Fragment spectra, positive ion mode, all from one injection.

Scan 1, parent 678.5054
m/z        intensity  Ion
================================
184.073    71         C5H15NO4P+
203.179    10
313.274    91         C19H37O3+
445.019    13
458.420    20
597.611    10
599.503    999
617.175    23
618.183    167
678.507    129        C36H73NO8P+ (precursor)
-> Likely the lipid PC 28:0 (C36H72NO8P, [M+H]+). Elutes at 314 s.

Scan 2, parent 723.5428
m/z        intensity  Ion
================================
146.981    5
184.074    38
500.482    5
540.475    194        C34H63NNaO2+
664.468    278        C36H68NNaO6P+ loss of C3H9N
701.560    47
721.256    9
723.541    999        C39H77N2NaO6P+ (precursor)
-> C39H77N2NaO6P+; most likely C39H77N2O6P as [M+Na]+. No structure assigned. Likely class: Sphingolipids. Elutes at 315 s.

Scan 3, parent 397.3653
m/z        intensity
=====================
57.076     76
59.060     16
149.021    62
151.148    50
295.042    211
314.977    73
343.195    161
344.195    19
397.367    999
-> Fragments with one fitting formula: 151.148 C11H19+, 59.060 C2H7N2+. Elutes at 331 s.

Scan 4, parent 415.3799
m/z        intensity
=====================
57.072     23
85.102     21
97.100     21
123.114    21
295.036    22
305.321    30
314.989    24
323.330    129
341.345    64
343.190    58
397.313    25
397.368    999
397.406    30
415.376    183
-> Neutral losses: H2O to 397.368. Candidate ion formulas, none certain: C25H51O4+, score 0.88. If right, neutral C25H50O4, [M+H]+. Assuming C25H51O4+: main product ions: 397.368 C25H49O3+, 323.330 C22H43O+. Elutes at 331 s.

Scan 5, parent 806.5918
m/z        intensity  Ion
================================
184.073    999        C5H15NO4P+
185.076    169
186.077    60
804.015    45
804.555    795
-> Likely the lipid PS 37:0 (C43H84NO10P, [M+H]+). Elutes at 333 s.

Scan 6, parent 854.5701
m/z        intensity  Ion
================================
184.073    238        C5H15NO4P+
568.339    8
851.869    37
854.569    999        C50H81NO8P+ (precursor)
-> Likely the lipid PC 42:10 (C50H80NO8P, [M+H]+). Elutes at 338 s.

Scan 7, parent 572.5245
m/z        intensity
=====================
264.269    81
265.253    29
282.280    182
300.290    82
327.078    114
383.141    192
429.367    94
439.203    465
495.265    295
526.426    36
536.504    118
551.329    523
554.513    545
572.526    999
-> Neutral losses: H2O to 554.513, 2 H2O to 536.504. Elutes at 339 s.

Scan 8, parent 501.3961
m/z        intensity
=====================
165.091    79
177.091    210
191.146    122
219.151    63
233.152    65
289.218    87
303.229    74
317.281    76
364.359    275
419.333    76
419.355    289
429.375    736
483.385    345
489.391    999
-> Neutral losses: H2O to 483.385. Elutes at 341 s.

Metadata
Species: Mus musculus
Treatment: western diet (maternal)
Material: plasma
Time: 10.3 months of age
Method: QTOF positive mode
Project: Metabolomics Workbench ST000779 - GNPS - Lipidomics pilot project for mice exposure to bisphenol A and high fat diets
